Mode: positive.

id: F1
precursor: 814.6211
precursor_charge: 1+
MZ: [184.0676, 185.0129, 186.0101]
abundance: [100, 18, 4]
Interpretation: Tentative composition C46H87NO8P+. What was isolated is the M+2 isotope of that ion. RT = 21.7 min

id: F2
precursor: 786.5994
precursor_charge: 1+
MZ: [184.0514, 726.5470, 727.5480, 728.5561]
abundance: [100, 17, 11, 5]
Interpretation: Tentative composition C44H85NO8P+. Estimated probability 0.73. RT = 21.7 min.
Fragment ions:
  728.5561 C41H79NO7P+ (loss of C3H6O)
  727.5480 C41H78NO7P+•

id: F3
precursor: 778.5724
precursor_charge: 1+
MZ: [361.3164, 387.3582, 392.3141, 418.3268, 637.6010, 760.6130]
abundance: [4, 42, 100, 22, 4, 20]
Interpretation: Tentatively the lipid PE 40:4 (C45H82NO8P, [M+H-H2O]+). Estimated probability 0.57. RT = 21.7 min.
Fragment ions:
  392.3141 C24H42NO3+

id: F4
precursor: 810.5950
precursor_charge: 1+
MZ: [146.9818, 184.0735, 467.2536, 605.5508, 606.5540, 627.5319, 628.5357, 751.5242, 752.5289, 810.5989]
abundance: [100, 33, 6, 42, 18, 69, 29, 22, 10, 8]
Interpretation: Composition C44H86NNaO8P+; not identified further. This scan alone may not settle the call. Estimated probability 0.92. RT = 21.9 min.
Fragment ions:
  810.5989 C44H86NNaO8P+ (precursor)
  751.5242 C41H77NaO8P+ (loss of C3H9N)
  605.5508 C39H73O4+
  467.2536 C23H41NaO6P+
  146.9818 C2H5NaO4P+

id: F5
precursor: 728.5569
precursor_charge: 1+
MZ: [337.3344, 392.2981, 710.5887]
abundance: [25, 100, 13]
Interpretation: Composition C41H79NO7P+; not identified further. RT = 21.9 min

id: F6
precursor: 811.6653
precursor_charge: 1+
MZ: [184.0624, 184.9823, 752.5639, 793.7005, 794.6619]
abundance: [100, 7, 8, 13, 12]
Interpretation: Likely formula C47H91N2O6P ([M+H]+, ion C47H92N2O6P+). This scan alone may not settle the call. Estimated probability 0.75. RT = 22.0 min.
Fragment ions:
  184.0624 C11H8N2O+•

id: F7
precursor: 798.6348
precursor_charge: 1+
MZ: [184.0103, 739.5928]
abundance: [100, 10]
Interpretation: Tentative composition C46H89NO7P+. Some main peaks are unassigned, so the spectrum may be mixed. RT = 22.1 min

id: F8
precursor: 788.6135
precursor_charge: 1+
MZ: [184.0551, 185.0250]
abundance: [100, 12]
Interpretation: Composition C44H87NO8P+; not identified further. This scan alone may not settle the call. Some main peaks are unassigned, so the spectrum may be mixed. RT = 22.1 min

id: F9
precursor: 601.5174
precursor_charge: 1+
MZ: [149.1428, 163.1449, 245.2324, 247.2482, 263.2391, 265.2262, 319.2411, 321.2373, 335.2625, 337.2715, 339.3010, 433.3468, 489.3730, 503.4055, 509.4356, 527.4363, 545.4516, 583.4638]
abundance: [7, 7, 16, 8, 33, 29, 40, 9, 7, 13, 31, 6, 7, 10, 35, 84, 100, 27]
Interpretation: Tentative composition C39H69O4+. This scan alone may not settle the call. RT = 22.3 min

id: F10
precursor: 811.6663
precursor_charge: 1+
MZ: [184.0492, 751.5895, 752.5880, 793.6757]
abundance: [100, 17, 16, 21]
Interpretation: Probably SM 42:3;O2, C47H91N2O6P, as [M+H]+. This scan alone may not settle the call. Estimated probability 0.75. RT = 22.4 min.
Fragment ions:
  751.5895 C44H82NO6P+•

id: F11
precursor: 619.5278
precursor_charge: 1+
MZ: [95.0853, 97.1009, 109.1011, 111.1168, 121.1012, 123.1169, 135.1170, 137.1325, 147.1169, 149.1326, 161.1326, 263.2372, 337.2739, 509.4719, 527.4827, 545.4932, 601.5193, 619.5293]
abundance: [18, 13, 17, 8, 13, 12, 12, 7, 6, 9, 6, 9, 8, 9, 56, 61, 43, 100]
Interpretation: Likely formula C39H70O5 ([M+H]+, ion C39H71O5+). Estimated probability 0.85. RT = 22.4 min.
Fragment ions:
  619.5293 C39H71O5+ (precursor)
  601.5193 C39H69O4+ (loss of H2O)
  545.4932 C36H65O3+ (loss of C3H6O2)
  527.4827 C36H63O2+ (loss of C3H8O3)
  509.4719 C36H61O+
  337.2739 C21H37O3+
  263.2372 C18H31O+
  161.1326 C12H17+
  149.1326 C11H17+
  147.1169 C11H15+
  137.1325 C10H17+
  135.1170 C10H15+
  123.1169 C9H15+
  121.1012 C9H13+
  111.1168 C8H15+
  109.1011 C8H13+
  97.1009 C7H13+
  95.0853 C7H11+

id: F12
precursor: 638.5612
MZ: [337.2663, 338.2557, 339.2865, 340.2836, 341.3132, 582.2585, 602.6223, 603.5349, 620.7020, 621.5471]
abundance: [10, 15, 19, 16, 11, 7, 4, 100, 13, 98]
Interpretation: Tentative composition C39H74NO5+. What was isolated is the M+2 isotope of that ion. RT = 22.4 min

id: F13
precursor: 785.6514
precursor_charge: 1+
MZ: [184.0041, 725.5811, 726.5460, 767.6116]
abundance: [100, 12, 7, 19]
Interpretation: Probably SM 40:2;O2, C45H89N2O6P, as [M+H]+. This scan alone may not settle the call. Estimated probability 0.74. RT = 22.4 min.
Fragment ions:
  725.5811 C43H82O6P+ (loss of C2H8N2)
  184.0041 C6H5N2O3P+•

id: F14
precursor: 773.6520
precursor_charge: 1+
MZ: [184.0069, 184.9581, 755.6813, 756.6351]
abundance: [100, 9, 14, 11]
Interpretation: Tentative composition C44H90N2O6P+. This scan alone may not settle the call. RT = 22.5 min

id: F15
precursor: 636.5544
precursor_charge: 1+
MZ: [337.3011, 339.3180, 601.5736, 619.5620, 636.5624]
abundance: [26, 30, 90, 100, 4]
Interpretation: Reads as inorganic or metal-containing ion. Estimated probability 0.80. RT = 22.5 min

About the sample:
Organism: Homo sapiens
Study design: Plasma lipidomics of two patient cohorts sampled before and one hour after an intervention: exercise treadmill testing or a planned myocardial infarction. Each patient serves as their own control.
Material: plasma
Method: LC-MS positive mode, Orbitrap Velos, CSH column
Extract: modified Folch chloroform/methanol
Dataset: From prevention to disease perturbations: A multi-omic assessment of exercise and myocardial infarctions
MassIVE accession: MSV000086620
